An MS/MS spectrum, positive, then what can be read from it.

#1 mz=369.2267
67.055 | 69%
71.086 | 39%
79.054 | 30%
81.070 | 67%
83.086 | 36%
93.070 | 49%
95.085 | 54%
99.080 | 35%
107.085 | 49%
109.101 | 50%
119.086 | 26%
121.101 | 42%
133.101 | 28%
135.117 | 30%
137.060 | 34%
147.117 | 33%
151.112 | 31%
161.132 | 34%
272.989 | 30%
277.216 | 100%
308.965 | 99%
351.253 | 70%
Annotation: C20H33O6+; most likely C20H32O6 as [M+H]+. No structure assigned. This scan alone may not settle the call. Estimated probability 0.77. Retention 3.2 min.
Peaks: 67.055 C5H7+; 71.086 C5H11+; 79.054 C6H7+; 81.070 C6H9+; 83.086 C6H11+; 93.070 C7H9+; 95.085 C7H11+; 99.080 C6H11O+; 107.085 C8H11+; 109.101 C8H13+; 119.086 C9H11+; 121.101 C9H13+; 133.101 C10H13+; 135.117 C10H15+; 137.060 C8H9O2+; 147.117 C11H15+; 151.112 C10H15O+; 161.132 C12H17+; 277.216 C18H29O2+ (C2H4O4 lost)

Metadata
Source given for the study: environmental samples
MS platform: Q Exactive
Preparation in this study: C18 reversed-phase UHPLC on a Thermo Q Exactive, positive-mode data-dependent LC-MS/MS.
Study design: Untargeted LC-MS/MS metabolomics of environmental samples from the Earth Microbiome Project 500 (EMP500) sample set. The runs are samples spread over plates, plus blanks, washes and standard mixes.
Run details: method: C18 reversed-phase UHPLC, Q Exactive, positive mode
Data set: EMP 500 Metabolomics
Tags: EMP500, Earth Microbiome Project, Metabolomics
